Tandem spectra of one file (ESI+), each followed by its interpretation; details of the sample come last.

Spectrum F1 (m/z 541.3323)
206.118 100 "C12H16NO2+" | 541.338 78 "precursor" | 171.151 69 "C9H19N2O+" | 100.081 53 | 277.191 25 "C16H25N2O2+" | 205.135 17 "C12H17N2O+" | 207.120 16 | 393.285 16 "C21H37N4O3+ (loss of C9H8O2)" | 425.244 10 "C25H33N2O4+ (loss of C5H12N2O)" | 220.136 8
Best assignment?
C30H45N4O5+; most likely C30H44N4O5 as [M+H]+. No structure assigned. A better scan would help confirm this. RT = 3.5 min.
Structure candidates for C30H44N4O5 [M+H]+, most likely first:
CC(=O)NCCCNCCCCN(CCCNC(=O)CCc1ccc(O)cc1)C(=O)CCc1ccc(O)cc1 (in silico), p=14%
other, p=86%

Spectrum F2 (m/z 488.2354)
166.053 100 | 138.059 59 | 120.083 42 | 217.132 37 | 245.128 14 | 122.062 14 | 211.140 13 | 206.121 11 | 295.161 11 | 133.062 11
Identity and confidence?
Not annotated. RT = 3.8 min

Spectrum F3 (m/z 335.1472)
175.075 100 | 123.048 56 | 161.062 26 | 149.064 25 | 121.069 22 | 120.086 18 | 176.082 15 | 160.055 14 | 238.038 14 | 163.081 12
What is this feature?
Ion formula probably C18H23O6+. A better scan would help confirm this. Much of the strong signal is not assigned to this ion. RT = 3.3 min

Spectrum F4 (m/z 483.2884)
253.141 100 "C12H22NaO4+" | 254.146 20 | 136.065 14 | 185.092 13 | 141.069 13 "C11H9+" | 112.095 11 | 251.141 10 | 327.102 10 | 146.061 10 | 250.144 9
Identity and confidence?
The ion is C24H44NaO8+. A better scan would help confirm this. RT = 3.4 min

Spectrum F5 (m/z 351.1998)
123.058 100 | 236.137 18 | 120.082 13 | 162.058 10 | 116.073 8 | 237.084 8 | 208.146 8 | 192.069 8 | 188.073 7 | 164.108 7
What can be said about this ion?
Fragments with one fitting formula: 164.108 C10H14NO+, 120.082 C8H10N+. RT = 3.2 min

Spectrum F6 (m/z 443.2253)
225.091 100 "C15H13O2+" | 114.106 33 | 443.225 31 "precursor" | 267.103 27 "C17H15O3+ (loss of C6H16N4O2)" | 285.111 19 | 226.094 19 | 120.084 15 | 384.182 13 "C22H26NO5+ (loss of CH5N3)" | 131.132 11 | 260.128 10 "C15H18NO3+ (loss of C8H13N3O2)"
Which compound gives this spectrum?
C23H31N4O5+; most likely C23H30N4O5 as [M+H]+. No structure assigned. RT = 3.8 min

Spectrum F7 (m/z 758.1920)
331.167 100 | 348.068 30 | 229.099 29 | 136.065 25 | 332.168 23 | 333.170 10 | 261.127 9 | 428.040 5 | 175.119 5 "C6H15N4O2+" | 331.108 4
Identity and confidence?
C25H42N7O14P2S+; most likely C25H41N7O14P2S as [M+H]+. No structure assigned. RT = 3.3 min.
Structure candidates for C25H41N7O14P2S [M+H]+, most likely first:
CC(C)C(=O)SCCNC(=O)CCNC(=O)C(O)C(C)(C)COP(=O)(O)OP(=O)(O)OCC1OC(n2cnc3c(N)ncnc32)C(O)C1O (in silico), p=10%
CCCC(=O)SCCNC(=O)CCNC(=O)C(O)C(C)(C)COP(=O)(O)OP(=O)(O)OCC1OC(n2cnc3c(N)ncnc32)C(O)C1O (in silico), p=9%
other, p=81%

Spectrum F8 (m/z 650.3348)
247.129 100 "C10H19N2O5+" | 263.140 74 "C14H19N2O3+" | 360.210 53 "C11H30N5O8+" | 100.080 36 | 250.130 32 | 388.209 31 "C17H30N3O7+" | 342.197 29 | 391.202 29 "C12H31N4O10+" | 274.136 23 | 213.158 22
Annotation?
C31H48N5O10+; most likely C31H47N5O10 as [M+H]+. No structure assigned. RT = 3.8 min

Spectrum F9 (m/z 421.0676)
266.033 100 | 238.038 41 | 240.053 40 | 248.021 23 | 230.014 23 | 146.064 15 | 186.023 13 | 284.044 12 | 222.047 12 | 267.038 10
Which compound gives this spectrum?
Formula candidates: C18H17N2O8S+, score 0.25. RT = 3.2 min

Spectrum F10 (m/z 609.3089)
206.105 100 "C11H14N2O2+•" | 263.141 86 "C14H19N2O3+" | 319.185 63 "C14H27N2O6+" | 265.155 60 "C14H21N2O3+" | 116.075 42 | 347.177 40 "C10H27N4O9+" | 293.147 38 "C10H21N4O6+" | 301.176 27 "C14H25N2O5+" | 281.150 24 "C14H21N2O4+" | 120.083 23
Which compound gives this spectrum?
C29H45N4O10+; most likely C29H44N4O10 as [M+H]+. No structure assigned. RT = 3.6 min

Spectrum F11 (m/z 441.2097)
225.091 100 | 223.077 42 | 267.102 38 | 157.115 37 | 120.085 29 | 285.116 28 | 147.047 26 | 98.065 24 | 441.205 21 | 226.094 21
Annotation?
Not annotated. RT = 3.7 min

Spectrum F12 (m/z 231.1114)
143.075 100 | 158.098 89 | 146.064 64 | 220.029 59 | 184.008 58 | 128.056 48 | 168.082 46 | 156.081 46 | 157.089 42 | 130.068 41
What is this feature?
C13H15N2O2+; most likely C13H14N2O2 as [M+H]+. No structure assigned. Much of the strong signal is not assigned to this ion. RT = 3.2 min

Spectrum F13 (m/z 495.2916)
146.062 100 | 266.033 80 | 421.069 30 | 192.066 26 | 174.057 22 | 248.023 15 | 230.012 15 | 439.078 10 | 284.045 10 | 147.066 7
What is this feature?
Ion formula probably C28H39N4O4+. A better scan would help confirm this. Much of the strong signal is not assigned to this ion. RT = 3.2 min

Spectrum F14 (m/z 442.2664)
206.118 100 "C12H16NO2+" | 205.134 22 "C12H17N2O+" | 207.122 14 | 107.053 12 | 277.191 12 "C16H25N2O2+ (loss of C9H11NO2)" | 442.270 11 "precursor" | 220.135 7 "C13H18NO2+" | 276.204 7 | 294.215 5 | 223.147 5
What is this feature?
C25H36N3O4+; most likely C25H35N3O4 as [M+H]+. No structure assigned. Class: Phenols. RT = 3.4 min.
Structure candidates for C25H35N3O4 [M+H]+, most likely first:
NCCCCN(CCCNC(=O)CCc1ccc(O)cc1)C(=O)CCc1ccc(O)cc1 (in silico), p=11%
O=C(CCc1ccc(O)cc1)NCCCCNCCCNC(=O)CCc1ccc(O)cc1 (in silico), p=5%
other, p=84%

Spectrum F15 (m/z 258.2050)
240.196 100 "C14H26NO2+ (loss of H2O)" | 222.184 48 "C14H24NO+ (loss of 2 H2O)" | 258.203 18 | 241.203 14 | 91.059 13 | 95.088 8 | 146.061 7 | 177.130 7 | 216.941 6 | 139.081 6
What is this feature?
C14H28NO3+; most likely C14H27NO3 as [M+H]+. No structure assigned. RT = 3.3 min

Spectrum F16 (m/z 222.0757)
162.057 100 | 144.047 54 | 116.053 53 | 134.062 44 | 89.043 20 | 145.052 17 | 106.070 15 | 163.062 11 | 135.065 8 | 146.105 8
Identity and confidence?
Neutral losses: C2H4O2 to 162.057. RT = 3.5 min

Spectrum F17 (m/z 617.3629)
244.130 100 "C10H18N3O4+" | 233.165 30 "C14H21N2O+" | 147.079 28 "C8H9N3+•" | 120.084 12 | 261.157 12 "C10H21N4O4+" | 245.131 10 | 325.214 9 | 295.160 7 "C10H23N4O6+" | 335.198 7 | 116.074 7
Best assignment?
C31H49N6O7+; most likely C31H48N6O7 as [M+H]+. No structure assigned. Class: Polypeptides. A better scan would help confirm this. RT = 3.8 min

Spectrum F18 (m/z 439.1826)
201.056 100 "C12H9O3+" | 256.059 53 "C14H10NO4+ (loss of C10H17NO2)" | 323.090 43 "C19H15O5+ (loss of C5H12N2O)" | 147.045 22 "C9H7O2+" | 291.065 16 "C18H11O4+ (loss of C6H16N2O2)" | 202.057 9 | 206.117 8 "C12H16NO2+" | 324.093 7 | 257.062 7 | 422.157 6
Identity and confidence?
C24H27N2O6+; most likely C24H26N2O6 as [M+H]+. No structure assigned. RT = 3.6 min

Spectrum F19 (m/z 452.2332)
146.084 100 "C9H10N2+•" | 259.166 20 "C12H23N2O4+ (loss of C10H11NO3)" | 100.080 16 | 86.099 16 | 120.082 16 "C8H10N+" | 178.086 15 "C10H12NO2+" | 241.153 15 | 126.096 12 | 237.142 11 | 136.078 10
What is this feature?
Ion formula probably C22H34N3O7+. A better scan would help confirm this. RT = 3.6 min

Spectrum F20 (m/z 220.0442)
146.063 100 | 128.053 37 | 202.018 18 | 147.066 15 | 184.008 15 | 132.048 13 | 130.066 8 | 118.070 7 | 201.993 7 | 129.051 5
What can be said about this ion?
Fragments with one fitting formula: 130.066 C9H8N+. Formula candidates: C8H14NO2S2+, score 0.27. RT = 3.2 min

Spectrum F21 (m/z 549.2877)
146.083 100 "C9H10N2+•" | 259.164 71 "C12H23N2O4+" | 263.139 42 "C14H19N2O3+" | 287.159 32 "C13H23N2O5+" | 116.074 24 | 120.084 18 | 260.168 11 | 239.175 11 "C13H23N2O2+" | 100.081 11 | 264.141 8
Best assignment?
Ion formula probably C27H41N4O8+. RT = 3.7 min

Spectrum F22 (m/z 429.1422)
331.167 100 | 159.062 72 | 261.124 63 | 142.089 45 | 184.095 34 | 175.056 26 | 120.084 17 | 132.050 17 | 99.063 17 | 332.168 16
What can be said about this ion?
The ion is C15H30N2O8PS+. A better scan would help confirm this. RT = 3.5 min

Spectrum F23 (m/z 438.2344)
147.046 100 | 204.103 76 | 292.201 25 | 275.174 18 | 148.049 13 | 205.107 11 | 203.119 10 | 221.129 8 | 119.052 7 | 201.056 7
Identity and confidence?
Likely Dicoumaroyl Spermidine, O=C(C=Cc1ccc(O)cc1)NCCCCNCCCNC(=O)C=Cc1ccc(O)cc1 (C25H31N3O4, [M+H]+). RT = 3.6 min

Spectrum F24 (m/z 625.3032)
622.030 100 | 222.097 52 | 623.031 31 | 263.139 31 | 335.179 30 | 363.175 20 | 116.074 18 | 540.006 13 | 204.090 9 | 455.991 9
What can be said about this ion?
Ion formula probably C29H45N4O11+. A better scan would help confirm this. Much of the strong signal is not assigned to this ion. RT = 3.7 min

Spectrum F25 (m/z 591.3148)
299.163 100 | 317.170 80 "C14H25N2O6+" | 281.150 71 "C14H21N2O4+" | 327.159 67 | 251.139 59 "C13H19N2O3+" | 279.132 49 | 309.142 46 | 201.120 29 | 422.232 28 "C23H34O7+•" | 229.155 27 "C11H21N2O3+"
Which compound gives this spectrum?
C26H47N4O11+; most likely C26H46N4O11 as [M+H]+. No structure assigned. RT = 3.5 min

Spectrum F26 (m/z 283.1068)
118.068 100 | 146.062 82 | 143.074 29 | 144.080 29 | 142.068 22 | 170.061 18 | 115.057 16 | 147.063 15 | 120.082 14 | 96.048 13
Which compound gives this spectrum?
Ion formula probably C16H15N2O3+. A better scan would help confirm this. Much of the strong signal is not assigned to this ion. RT = 3.1 min

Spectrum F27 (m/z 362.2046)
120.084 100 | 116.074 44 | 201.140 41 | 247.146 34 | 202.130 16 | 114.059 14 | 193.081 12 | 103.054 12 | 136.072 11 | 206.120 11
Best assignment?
Ion formula probably C19H28N3O4+. Much of the strong signal is not assigned to this ion. RT = 3.4 min

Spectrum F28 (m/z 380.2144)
187.145 100 "C9H19N2O2+ (loss of C10H11NO3)" | 142.126 28 | 120.084 20 | 188.148 11 | 86.101 9 | 101.074 9 | 143.124 7 | 212.117 6 | 102.067 6 "C3H8N3O+" | 169.137 5
Identity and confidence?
C19H30N3O5+; most likely C19H29N3O5 as [M+H]+. No structure assigned. A better scan would help confirm this. RT = 3.5 min.
Structure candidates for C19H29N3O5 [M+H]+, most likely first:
Thr-Leu-Phe, CC(C)CC(NC(=O)C(N)C(C)O)C(=O)NC(Cc1ccccc1)C(=O)O, p=14%
Leu-Thr-Phe, CC(C)CC(N)C(=O)NC(C(=O)NC(Cc1ccccc1)C(=O)O)C(C)O, p=7%
Thr-Ile-Phe, CCC(C)C(NC(=O)C(N)C(C)O)C(=O)NC(Cc1ccccc1)C(=O)O, p=7%
Leu-Phe-Thr, CC(C)CC(N)C(=O)NC(Cc1ccccc1)C(=O)NC(C(=O)O)C(C)O, p=5%
other, p=67%

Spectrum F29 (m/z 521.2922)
118.090 100 | 231.170 89 "C11H23N2O3+" | 206.119 56 "C12H16NO2+" | 259.166 25 "C12H23N2O4+" | 116.075 25 | 120.085 21 | 263.141 19 "C14H19N2O3+" | 100.081 18 | 425.241 13 "C20H33N4O6+ (loss of C6H8O)" | 232.172 12
Identity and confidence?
C26H41N4O7+; most likely C26H40N4O7 as [M+H]+. No structure assigned. Class: Carboxylic acids and derivatives. A better scan would help confirm this. RT = 3.7 min

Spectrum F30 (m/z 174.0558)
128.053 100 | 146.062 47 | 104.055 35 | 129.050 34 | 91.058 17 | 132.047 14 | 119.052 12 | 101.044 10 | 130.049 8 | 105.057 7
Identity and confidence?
Neutral losses: CO to 146.062, C2H2O to 132.047, CH2O2 to 128.053. RT = 3.2 min

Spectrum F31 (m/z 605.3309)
206.118 100 "C12H16NO2+" | 520.279 62 "C25H38N5O7+ (loss of C4H7NO)" | 313.174 55 | 295.163 47 "C10H23N4O6+" | 275.174 43 | 341.170 40 | 150.094 39 | 331.184 37 "C10H27N4O8+" | 323.160 32 | 293.148 31
Which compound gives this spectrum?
Ion formula probably C29H45N6O8+. A better scan would help confirm this. RT = 3.4 min

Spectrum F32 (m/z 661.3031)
661.303 100 "precursor" | 617.274 20 "C29H42N2NaO11+ (loss of CH4N2)" | 497.235 16 | 499.252 14 | 541.263 12 | 455.226 11 | 618.273 11 "C29H43N2NaO11+•" | 500.249 8 | 453.214 7 | 489.199 6
Identity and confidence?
Ion formula probably C30H46N4NaO11+. RT = 3.6 min

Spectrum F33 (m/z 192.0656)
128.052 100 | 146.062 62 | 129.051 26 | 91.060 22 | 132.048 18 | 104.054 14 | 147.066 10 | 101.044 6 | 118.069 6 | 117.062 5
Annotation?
The ion is C10H10NO3+. A better scan would help confirm this. Much of the strong signal is not assigned to this ion. RT = 3.2 min

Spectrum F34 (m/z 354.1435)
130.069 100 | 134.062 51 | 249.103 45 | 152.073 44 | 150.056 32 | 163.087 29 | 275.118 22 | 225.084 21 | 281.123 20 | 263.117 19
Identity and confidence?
Ion formula probably C19H20N3O4+. A better scan would help confirm this. Much of the strong signal is not assigned to this ion. RT = 3.3 min

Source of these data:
Species: Mus musculus
Acquired on: maXis 4G
Preparation in this study: Samples extracted with methanol-water (7:3) with sulfadimethoxine internal standard; reverse phase C18 LC-MS on a maXis qTOF, positive electrospray.
Extract: methanol-water (7:3)
Time: time point 3
Material: feces
Treatment: taurocholic acid gavage
Dataset: Bile acids gavage experiment
Accession: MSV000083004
